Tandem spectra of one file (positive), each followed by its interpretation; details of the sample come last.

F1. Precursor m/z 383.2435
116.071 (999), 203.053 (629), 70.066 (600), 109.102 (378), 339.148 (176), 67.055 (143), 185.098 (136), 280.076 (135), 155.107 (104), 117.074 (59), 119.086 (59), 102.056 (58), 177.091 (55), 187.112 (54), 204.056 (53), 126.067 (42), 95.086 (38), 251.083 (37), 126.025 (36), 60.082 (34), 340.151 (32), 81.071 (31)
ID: Small ions: 119.086 C9H11+, 116.071 C5H10NO2+, 109.102 C8H13+, 102.056 C4H8NO2+, 70.066 C4H8N+, 67.055 C5H7+. Often a marker: 70.066 (proline immonium); isomers are possible. No confident formula. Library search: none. RT 6.0 min.

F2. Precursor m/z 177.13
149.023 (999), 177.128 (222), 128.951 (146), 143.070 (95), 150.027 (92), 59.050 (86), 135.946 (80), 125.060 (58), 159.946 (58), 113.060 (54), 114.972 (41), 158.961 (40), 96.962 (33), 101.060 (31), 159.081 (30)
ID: Small ions: 59.050 C3H7O+. No confident formula. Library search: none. RT 5.9 min.

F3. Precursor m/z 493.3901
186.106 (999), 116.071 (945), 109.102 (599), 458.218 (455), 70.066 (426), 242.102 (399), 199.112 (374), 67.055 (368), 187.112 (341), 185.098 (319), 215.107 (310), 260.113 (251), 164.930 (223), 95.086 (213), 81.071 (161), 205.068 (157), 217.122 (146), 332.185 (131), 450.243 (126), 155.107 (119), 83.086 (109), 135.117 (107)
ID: Small ions: 116.071 C5H10NO2+, 109.102 C8H13+, 95.086 C7H11+, 83.086 C6H11+, 81.071 C6H9+, 70.066 C4H8N+, 67.055 C5H7+. Often a marker: 70.066 (proline immonium); isomers are possible. No confident formula. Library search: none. RT 5.8 min.

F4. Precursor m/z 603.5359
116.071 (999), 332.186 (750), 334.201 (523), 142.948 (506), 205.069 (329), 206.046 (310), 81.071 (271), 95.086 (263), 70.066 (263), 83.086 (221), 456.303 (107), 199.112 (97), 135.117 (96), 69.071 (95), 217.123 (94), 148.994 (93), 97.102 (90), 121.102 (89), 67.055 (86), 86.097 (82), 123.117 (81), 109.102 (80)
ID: Small ions: 123.117 C9H15+, 121.102 C9H13+, 116.071 C5H10NO2+, 109.102 C8H13+, 97.102 C7H13+, 95.086 C7H11+, 86.097 C5H12N+, 83.086 C6H11+, 81.071 C6H9+, 70.066 C4H8N+, 69.071 C5H9+, 67.055 C5H7+. Often a marker: 70.066 (proline immonium); isomers are possible. No confident formula. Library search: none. RT 5.8 min.

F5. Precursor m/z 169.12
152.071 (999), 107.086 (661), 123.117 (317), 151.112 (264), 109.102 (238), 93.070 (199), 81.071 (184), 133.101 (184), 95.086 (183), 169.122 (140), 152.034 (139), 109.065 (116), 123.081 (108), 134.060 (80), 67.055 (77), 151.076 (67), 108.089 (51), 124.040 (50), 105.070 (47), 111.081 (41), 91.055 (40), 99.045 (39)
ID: Small ions: 123.081 C8H11O+, 109.065 C7H9O+, 95.086 C7H11+, 93.070 C7H9+. No confident formula. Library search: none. RT 5.9 min.

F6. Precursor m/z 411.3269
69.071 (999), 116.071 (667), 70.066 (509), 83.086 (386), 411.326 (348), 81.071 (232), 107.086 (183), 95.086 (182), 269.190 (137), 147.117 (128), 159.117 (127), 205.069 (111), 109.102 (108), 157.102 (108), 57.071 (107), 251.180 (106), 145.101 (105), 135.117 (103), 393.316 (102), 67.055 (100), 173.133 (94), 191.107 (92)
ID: Small ions: 159.117 C12H15+, 157.102 C12H13+, 147.117 C11H15+, 145.101 C11H13+, 116.071 C5H10NO2+, 109.102 C8H13+, 107.086 C8H11+, 95.086 C7H11+, 83.086 C6H11+, 81.071 C6H9+, 70.066 C4H8N+, 69.071 C5H9+, 67.055 C5H7+, 57.071 C4H9+. Often a marker: 70.066 (proline immonium); isomers are possible. No confident formula. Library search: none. RT 6.0 min.

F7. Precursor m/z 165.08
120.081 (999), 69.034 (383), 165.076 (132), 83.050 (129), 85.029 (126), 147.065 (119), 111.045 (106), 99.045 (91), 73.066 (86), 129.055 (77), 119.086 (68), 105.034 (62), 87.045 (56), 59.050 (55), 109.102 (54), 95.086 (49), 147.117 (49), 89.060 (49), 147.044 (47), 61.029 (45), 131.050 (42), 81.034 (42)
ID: Small ions: 120.081 C8H10N+, 119.086 C9H11+, 111.045 C6H7O2+, 99.045 C5H7O2+, 73.066 C4H9O+, 59.050 C3H7O+. Often a marker: 120.081 (phenylalanine immonium); isomers are possible. No confident formula. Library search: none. RT 6.0 min.

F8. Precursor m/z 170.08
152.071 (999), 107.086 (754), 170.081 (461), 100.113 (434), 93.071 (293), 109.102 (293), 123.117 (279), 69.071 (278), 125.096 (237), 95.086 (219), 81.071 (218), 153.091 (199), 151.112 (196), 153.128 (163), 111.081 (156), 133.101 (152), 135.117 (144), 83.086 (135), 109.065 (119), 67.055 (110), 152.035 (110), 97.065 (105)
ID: Small ions: 111.081 C7H11O+, 109.065 C7H9O+, 107.086 C8H11+, 97.065 C6H9O+, 95.086 C7H11+, 93.071 C7H9+, 83.086 C6H11+, 81.071 C6H9+, 69.071 C5H9+. No confident formula. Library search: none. RT 6.0 min.

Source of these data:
Organism or sample type: Aspergillus aculeatus
MS platform: Q Exactive
Study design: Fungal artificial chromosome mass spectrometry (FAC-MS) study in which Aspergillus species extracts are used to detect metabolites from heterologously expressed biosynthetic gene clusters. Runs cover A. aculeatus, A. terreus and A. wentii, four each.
Dataset: FAC-MS A terreus
